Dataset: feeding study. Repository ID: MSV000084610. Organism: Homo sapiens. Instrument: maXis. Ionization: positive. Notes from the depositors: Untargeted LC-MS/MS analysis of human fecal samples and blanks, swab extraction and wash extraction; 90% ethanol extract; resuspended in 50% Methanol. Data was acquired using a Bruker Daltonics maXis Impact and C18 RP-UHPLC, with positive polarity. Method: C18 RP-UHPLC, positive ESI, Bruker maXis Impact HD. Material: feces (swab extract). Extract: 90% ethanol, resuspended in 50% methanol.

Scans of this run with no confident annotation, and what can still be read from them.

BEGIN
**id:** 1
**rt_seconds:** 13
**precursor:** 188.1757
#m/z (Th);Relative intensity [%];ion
70.0652;30;C4H8N+
84.0807;100;C5H10N+
85.0836;13;
100.0751;29;C5H10NO+ loss of C4H12N2
108.0825;9;
114.0921;12;C6H12NO+ loss of C3H10N2
118.0863;7;
123.0820;9;
125.0706;9;
126.0901;8;
130.0854;18;
142.0852;12;
144.1028;11;
171.1497;8;C9H19N2O+ loss of NH3
END
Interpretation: Likely formula C9H21N3O ([M+H]+, ion C9H22N3O+).

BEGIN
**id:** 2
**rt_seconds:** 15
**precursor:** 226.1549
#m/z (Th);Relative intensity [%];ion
70.0656;17;C4H8N+
84.0814;25;C5H10N+
96.0450;11;C5H6NO+
110.0712;9;C5H8N3+
123.0460;11;
125.0708;100;C6H9N2O+
135.0668;8;
142.0858;17;C7H12NO2+ loss of C4H8N2
153.0659;8;C7H9N2O2+ loss of C4H11N
154.0737;50;
165.1005;11;C9H13N2O+ loss of C2H7NO
180.1036;11;C10H14NO2+ loss of CH6N2
209.1285;85;C11H17N2O2+ loss of NH3
210.1331;9;
END
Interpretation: Likely formula C11H19N3O2 ([M+H]+, ion C11H20N3O2+). Likely class: Carboxylic acids and derivatives. A better scan would help confirm this.
Candidates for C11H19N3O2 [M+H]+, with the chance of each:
  NCCCCC1NC(=O)C2CCCN2C1=O: 30%
  not listed: 70%

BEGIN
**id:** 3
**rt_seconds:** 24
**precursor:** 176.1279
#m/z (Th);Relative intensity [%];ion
70.0660;10;C4H8N+
74.0605;16;C3H8NO+
84.0830;4;
88.0752;20;C4H10NO+ loss of C4H8O2
89.0776;4;
105.0724;3;
110.0673;2;
112.1142;3;
130.0659;3;
130.1223;100;C7H16NO+ loss of CH2O2
131.1250;12;
133.0516;4;
133.0748;3;
134.0833;3;
END
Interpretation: [M+H]+ of C8H17NO3; a weak lead is 2-(2-hydroxyethylamino)-4-methylpentanoic acid, CC(C)CC(NCCO)C(=O)O or something close to it. Likely class: Carboxylic acids and derivatives.
Candidates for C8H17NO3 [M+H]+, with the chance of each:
  2-(2-hydroxyethylamino)-4-methylpentanoic acid, CC(C)CC(NCCO)C(=O)O: 55%
  not listed: 45%

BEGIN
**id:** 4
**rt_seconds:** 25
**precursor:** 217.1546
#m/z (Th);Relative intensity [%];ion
70.0658;22;C4H8N+
72.0813;49;C4H10N+
80.0509;7;C5H6N+
84.0809;100;C5H10N+
85.0851;8;
95.0598;6;C5H7N2+
95.0870;6;C7H11+
100.0761;6;C5H10NO+
112.0778;9;
114.0917;16;C6H12NO+
116.0704;19;C5H10NO2+
123.0781;7;C3H11N2O3+ loss of C7H10
130.0856;17;C6H12NO2+ loss of C4H9NO
198.0759;9;
END
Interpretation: Likely formula C10H20N2O3 ([M+H]+, ion C10H21N2O3+).

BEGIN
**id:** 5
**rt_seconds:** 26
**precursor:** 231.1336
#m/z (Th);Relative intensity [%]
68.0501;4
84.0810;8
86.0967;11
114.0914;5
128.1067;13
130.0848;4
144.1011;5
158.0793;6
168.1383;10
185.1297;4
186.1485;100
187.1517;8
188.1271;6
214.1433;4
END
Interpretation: Tentative composition C10H19N2O4+. Some main peaks are unassigned, so the spectrum may be mixed.

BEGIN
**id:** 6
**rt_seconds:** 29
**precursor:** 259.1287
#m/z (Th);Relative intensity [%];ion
86.0236;18;C3H4NO2+
86.0966;100;C5H12N+
87.0557;9;C3H7N2O+
98.0963;11;C6H12N+
99.0081;10;C4H3O3+
100.0392;26;C4H6NO2+
111.0556;32;C5H7N2O+
128.0335;19;C5H6NO3+
128.1071;46;C7H14NO+
146.0434;17;C5H8NO4+
157.0602;51;C6H9N2O3+
158.1181;14;C8H16NO2+
185.0554;16;C7H9N2O4+ loss of C4H10O
203.0666;10;C7H11N2O5+ loss of C4H8
END
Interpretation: Tentative composition C11H19N2O5+.

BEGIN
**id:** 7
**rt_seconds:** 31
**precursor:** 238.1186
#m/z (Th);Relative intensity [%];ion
70.0654;31;C4H8N+
98.0602;50;C5H8NO+
113.0698;5;C5H9N2O+
122.0962;17;C8H12N+
125.0706;80;C6H9N2O+
126.0757;6;
132.0807;6;C9H10N+
145.0824;5;
150.0911;5;C9H12NO+ loss of C2H4N2O2
154.0735;15;
167.1176;62;C9H15N2O+ loss of C2HNO2
168.1204;7;
195.1131;100;C10H15N2O2+ loss of HNCO
196.1172;11;
END
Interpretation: Tentative composition C11H16N3O3+.

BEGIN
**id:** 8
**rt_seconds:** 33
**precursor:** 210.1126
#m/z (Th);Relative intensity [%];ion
91.0544;14;C7H7+ benzyl/tropylium
103.0541;25;C8H7+
105.0695;15;C8H9+
117.0593;10;
118.0644;11;C8H8N+ loss of C3H8O3
119.0745;18;
120.0801;30;C8H10N+ phenylalanine immonium
128.0607;11;
129.0694;23;C10H9+ loss of CH7NO3
130.0657;19;C9H8N+ loss of C2H8O3
131.0718;11;C6H11O3+ loss of C5H5N
146.0965;17;C10H12N+ loss of CH2O2 + H2O
164.1071;100;C10H14NO+ loss of CH2O2
165.1093;13;
END
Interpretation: Likely 2-(2-hydroxyethylamino)-3-phenylpropanoic acid, O=C(O)C(Cc1ccccc1)NCCO (C11H15NO3, [M+H]+).
Candidates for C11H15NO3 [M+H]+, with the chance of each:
  2-(2-hydroxyethylamino)-3-phenylpropanoic acid, O=C(O)C(Cc1ccccc1)NCCO: 70%
  not listed: 30%

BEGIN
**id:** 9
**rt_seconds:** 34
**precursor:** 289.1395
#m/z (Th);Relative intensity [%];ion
84.0807;17;C5H10N+
85.0285;47;C4H5O2+
86.0956;10;C5H12N+
96.0829;7;
101.0588;11;C5H9O2+
111.0446;46;C6H7O2+
116.0341;11;C4H6NO3+
128.1072;100;C7H14NO+
129.0543;8;C6H9O3+
129.1082;10;
144.1015;37;C7H14NO2+
169.0826;7;C4H13N2O5+
173.1286;15;C8H17N2O2+
213.0741;17;C10H13O5+ loss of C2H8N2O
END
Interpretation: Tentative composition C12H21N2O6+.

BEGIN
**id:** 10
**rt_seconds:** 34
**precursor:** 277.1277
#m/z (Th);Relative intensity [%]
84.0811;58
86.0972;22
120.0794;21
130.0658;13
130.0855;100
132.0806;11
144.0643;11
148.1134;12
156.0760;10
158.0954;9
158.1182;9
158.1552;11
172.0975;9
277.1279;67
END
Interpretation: By mass alone: 130.0658 C9H8N+, 86.0972 C5H12N+, 84.0811 C5H10N+. Commonly read as 86.0972 (leucine or isoleucine immonium), 84.0811 (lysine or pipecolate immonium), though other structures fit.

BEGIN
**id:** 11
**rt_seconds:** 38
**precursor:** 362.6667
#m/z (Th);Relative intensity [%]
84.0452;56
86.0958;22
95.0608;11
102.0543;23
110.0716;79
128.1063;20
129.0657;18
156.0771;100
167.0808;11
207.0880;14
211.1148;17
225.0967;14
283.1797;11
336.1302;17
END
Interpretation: By mass alone: 102.0543 C4H8NO2+, 95.0608 C5H7N2+, 86.0958 C5H12N+, 84.0452 C4H6NO+. Commonly read as 86.0958 (leucine or isoleucine immonium), 84.0452 (glutamate or glutamine fragment), though other structures fit.

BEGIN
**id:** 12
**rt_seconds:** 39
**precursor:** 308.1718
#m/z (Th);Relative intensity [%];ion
84.0811;12;C5H10N+
96.0803;7;C6H10N+
98.0605;6;C5H8NO+
121.0641;6;C8H9O+
125.0719;9;C6H9N2O+
126.0912;9;C7H12NO+
136.0760;10;C8H10NO+
151.0752;8;C9H11O2+
166.0953;6;
167.1182;25;C9H15N2O+
178.0859;17;C10H12NO2+
195.1131;100;C10H15N2O2+
196.1180;12;
308.1700;25;C14H22N5O3+ (precursor)
END
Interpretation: Likely formula C14H21N5O3 ([M+H]+, ion C14H22N5O3+).

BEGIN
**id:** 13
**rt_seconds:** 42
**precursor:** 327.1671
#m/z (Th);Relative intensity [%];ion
70.0652;16;C4H8N+
116.0712;45;C5H10NO2+
116.1071;20;C6H14NO+
125.0704;17;C6H9N2O+
139.0849;13;
167.1177;28;C9H15N2O+
184.1092;32;C8H14N3O2+
195.1123;100;C10H15N2O2+
196.1164;24;
238.1201;33;
239.1035;17;C11H15N2O4+ loss of C3H8N2O
256.1295;31;C11H18N3O4+ loss of C3H5NO
309.1577;18;C14H21N4O4+ loss of H2O
327.1677;55;C14H23N4O5+ (precursor)
END
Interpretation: Likely formula C14H22N4O5 ([M+H]+, ion C14H23N4O5+).
Candidates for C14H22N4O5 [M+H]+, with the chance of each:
  Pro-Asn-Pro, NC(=O)CC(NC(=O)C1CCCN1)C(=O)N1CCCC1C(=O)O: 5%
  Asn-Pro-Pro, NC(=O)CC(N)C(=O)N1CCCC1C(=O)N1CCCC1C(=O)O: 5%
  not listed: 90%

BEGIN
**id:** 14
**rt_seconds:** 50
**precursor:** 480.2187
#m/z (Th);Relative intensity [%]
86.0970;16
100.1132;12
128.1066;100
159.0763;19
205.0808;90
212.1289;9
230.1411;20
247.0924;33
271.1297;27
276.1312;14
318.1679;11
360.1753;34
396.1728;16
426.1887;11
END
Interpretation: Neutral losses: 3 H2O to 426.1887, C6H10O5 to 318.1679. By mass alone: 100.1132 C6H14N+, 86.0970 C5H12N+. Commonly read as 86.0970 (leucine or isoleucine immonium), though other structures fit.

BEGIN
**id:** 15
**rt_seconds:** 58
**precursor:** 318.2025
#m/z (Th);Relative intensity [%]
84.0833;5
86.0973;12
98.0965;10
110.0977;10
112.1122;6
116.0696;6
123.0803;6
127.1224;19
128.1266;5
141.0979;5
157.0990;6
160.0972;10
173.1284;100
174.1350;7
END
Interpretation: By mass alone: 127.1224 C7H15N2+, 116.0696 C5H10NO2+, 112.1122 C7H14N+, 110.0977 C7H12N+, 98.0965 C6H12N+, 86.0973 C5H12N+. Ranked ion formulas (unconfirmed): C14H28N3O5+ 0.18.

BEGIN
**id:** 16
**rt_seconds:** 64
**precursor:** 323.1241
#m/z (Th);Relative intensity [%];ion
91.0522;4;
105.0699;31;C8H9+
115.0551;4;C9H7+
116.0340;9;C4H6NO3+
117.0697;11;C9H9+
119.0723;8;
120.0807;24;C8H10N+
123.0797;4;C8H11O+
133.0634;15;C9H9O+
134.0968;35;C9H12N+
144.0814;29;C10H10N+
162.0918;100;C10H12NO+
163.0956;11;
176.0540;7;C6H10NO5+
END
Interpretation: Tentative composition C15H19N2O6+.
Candidates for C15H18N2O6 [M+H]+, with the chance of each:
  O=CC(Cc1ccccc1)NCC(=O)NC(CC(=O)O)C(=O)O (in silico): 12%
  not listed: 88%

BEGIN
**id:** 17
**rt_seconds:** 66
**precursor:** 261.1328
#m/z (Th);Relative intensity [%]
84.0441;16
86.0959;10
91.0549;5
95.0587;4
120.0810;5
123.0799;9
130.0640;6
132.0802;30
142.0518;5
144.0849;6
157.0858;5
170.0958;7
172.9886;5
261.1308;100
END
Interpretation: By mass alone: 120.0810 C8H10N+, 91.0549 C7H7+, 86.0959 C5H12N+. Commonly read as 120.0810 (phenylalanine immonium), 91.0549 (benzyl or tropylium), 86.0959 (leucine or isoleucine immonium), though other structures fit.

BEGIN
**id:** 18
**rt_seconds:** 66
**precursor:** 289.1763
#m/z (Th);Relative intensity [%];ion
72.0806;7;C4H10N+
76.0391;6;C2H6NO2+
84.0819;10;C5H10N+
98.0965;25;C6H12N+
120.0803;22;C8H10N+
123.0785;7;
132.0794;9;C9H10N+
142.1238;6;C8H16NO+
144.1021;100;C7H14NO2+
145.1047;8;
146.1090;5;
148.0757;21;C9H10NO+
149.0042;9;
180.9949;5;
END
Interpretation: Likely formula C13H24N2O5 ([M+H]+, ion C13H25N2O5+). Likely class: Carboxylic acids and derivatives.

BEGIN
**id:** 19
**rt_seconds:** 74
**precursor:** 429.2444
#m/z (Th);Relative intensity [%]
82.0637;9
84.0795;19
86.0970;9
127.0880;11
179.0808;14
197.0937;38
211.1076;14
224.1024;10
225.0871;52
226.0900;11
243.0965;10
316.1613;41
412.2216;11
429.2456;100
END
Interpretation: By mass alone: 127.0880 C6H11N2O+, 86.0970 C5H12N+, 84.0795 C5H10N+. Commonly read as 86.0970 (leucine or isoleucine immonium), 84.0795 (lysine or pipecolate immonium), though other structures fit.

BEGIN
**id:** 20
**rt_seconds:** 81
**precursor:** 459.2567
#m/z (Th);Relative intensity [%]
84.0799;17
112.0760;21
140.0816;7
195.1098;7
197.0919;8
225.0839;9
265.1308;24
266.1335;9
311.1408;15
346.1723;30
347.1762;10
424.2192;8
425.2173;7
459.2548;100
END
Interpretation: Neutral losses: H2O + NH3 to 424.2192. By mass alone: 84.0799 C5H10N+. Commonly read as 84.0799 (lysine or pipecolate immonium), though other structures fit.

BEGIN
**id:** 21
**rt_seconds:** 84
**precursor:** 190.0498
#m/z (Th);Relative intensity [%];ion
80.9456;7;
116.0506;28;C8H6N+ loss of C2H2O3
139.0853;5;
144.0440;65;C9H6NO+ loss of CH2O2
145.0494;11;
146.0601;11;C9H8NO+ loss of CO2
162.0555;100;C9H8NO2+ loss of CO
163.0562;16;
END
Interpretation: Likely Kynurenic acid, O=C(O)c1cc(=O)c2ccccc2[nH]1 (C10H7NO3, [M+H]+). Likely class: Quinolines and derivatives.
Candidates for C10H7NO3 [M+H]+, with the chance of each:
  Kynurenic acid, O=C(O)c1cc(=O)c2ccccc2[nH]1: 78%
  8-hydroxy-2-quinolinecarboxylic acid, O=C(O)c1ccc2cccc(O)c2n1: 5%
  not listed: 17%

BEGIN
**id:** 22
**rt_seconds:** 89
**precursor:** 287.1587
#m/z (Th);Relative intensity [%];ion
70.0661;8;C4H8N+
84.0818;11;C5H10N+
97.0677;6;
98.0966;22;C6H12N+
107.0479;8;C7H7O+
123.0821;6;C8H11O+
128.0688;6;
130.0889;7;
139.0065;6;
139.0829;7;
144.1021;100;C7H14NO2+
144.1382;16;C8H18NO+
157.0935;7;
257.1540;7;
END
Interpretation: Tentative composition C13H23N2O5+. A better scan would help confirm this.

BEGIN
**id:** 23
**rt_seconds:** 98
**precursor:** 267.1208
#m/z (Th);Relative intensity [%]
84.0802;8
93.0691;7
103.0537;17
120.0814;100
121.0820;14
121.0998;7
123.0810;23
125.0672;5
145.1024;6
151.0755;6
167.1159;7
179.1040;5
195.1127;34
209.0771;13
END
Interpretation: By mass alone: 120.0814 C8H10N+, 84.0802 C5H10N+. Commonly read as 120.0814 (phenylalanine immonium), though other structures fit.

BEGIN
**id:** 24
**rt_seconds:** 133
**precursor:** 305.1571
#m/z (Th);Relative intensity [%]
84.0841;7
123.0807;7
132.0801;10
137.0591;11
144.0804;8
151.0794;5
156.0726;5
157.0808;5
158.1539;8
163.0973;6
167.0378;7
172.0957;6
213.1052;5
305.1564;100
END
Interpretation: Tentative composition C12H26NaO7+. This ion alone may not settle the call.

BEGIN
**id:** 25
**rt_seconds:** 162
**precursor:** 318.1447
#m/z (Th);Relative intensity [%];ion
81.0686;9;C6H9+
102.0912;53;C5H12NO+
123.1163;25;C9H15+
130.0657;17;C9H8N+
144.0809;100;C10H10N+
145.0836;8;
146.0609;16;C9H8NO+
156.0807;13;C11H10N+
159.1127;10;C7H15N2O2+
170.0605;8;C11H8NO+
171.0919;20;C11H11N2+
173.1287;10;
188.0705;27;C11H10NO2+
217.0945;13;
END
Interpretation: Tentative composition C16H20N3O4+.

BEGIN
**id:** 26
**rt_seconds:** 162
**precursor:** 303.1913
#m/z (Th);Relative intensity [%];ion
84.0810;13;C5H10N+
86.0972;5;C5H12N+
95.0598;5;C5H7N2+
97.0639;7;C6H9O+
98.0966;18;C6H12N+
100.0749;11;C5H10NO+
109.0642;5;C7H9O+
123.0806;6;C8H11O+
139.0073;5;
144.1017;100;C7H14NO2+
146.0663;6;
158.1546;12;C9H20NO+
169.0854;5;C9H13O3+
186.0928;13;C12H12NO+
END
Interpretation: Likely formula C14H26N2O5 ([M+H]+, ion C14H27N2O5+). A better scan would help confirm this.

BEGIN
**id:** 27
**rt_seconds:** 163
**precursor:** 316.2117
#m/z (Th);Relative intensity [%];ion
81.0707;12;C6H9+
84.0797;24;C5H10N+
86.0953;12;C5H12N+
102.0917;100;C5H12NO+
115.0387;15;C5H7O3+
123.1164;48;C9H15+
128.1080;23;C7H14NO+
130.0667;13;C9H8N+
144.0807;84;C10H10N+
146.0601;12;C9H8NO+
149.0581;39;C9H9O2+
156.0801;16;C11H10N+
188.0738;13;
316.2142;22;C16H30NO5+ (precursor)
END
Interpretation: Likely formula C16H29NO5 ([M+H]+, ion C16H30NO5+). A better scan would help confirm this.
Candidates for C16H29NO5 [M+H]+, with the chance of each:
  COC(=O)CCC(=O)OCCN1C(C)(C)CC(O)CC1(C)C: 9%
  CC1(C)CC(OC(=O)CCCC(=O)O)CC(C)(C)N1CCO (in silico): 3%
  not listed: 88%

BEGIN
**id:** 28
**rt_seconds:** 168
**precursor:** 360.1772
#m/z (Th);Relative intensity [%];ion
86.0969;19;C5H12N+
100.1104;6;C6H14N+
128.1069;100;C7H14NO+
129.1094;6;
130.0500;13;C5H8NO3+
141.0684;3;
146.0611;4;C9H8NO+
170.0430;4;
186.0913;12;C12H12NO+
187.0716;6;C7H11N2O4+
197.1285;7;C10H17N2O2+
205.0795;4;
215.1392;11;C10H19N2O3+
243.1299;4;
END
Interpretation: Likely formula C15H25N3O7 ([M+H]+, ion C15H26N3O7+). A better scan would help confirm this.

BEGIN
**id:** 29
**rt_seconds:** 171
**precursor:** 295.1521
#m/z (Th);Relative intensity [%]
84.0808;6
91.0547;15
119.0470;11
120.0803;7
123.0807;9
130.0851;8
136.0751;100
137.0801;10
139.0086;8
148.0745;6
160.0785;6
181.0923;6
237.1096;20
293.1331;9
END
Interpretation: By mass alone: 91.0547 C7H7+, 84.0808 C5H10N+. Commonly read as 91.0547 (benzyl or tropylium), though other structures fit.
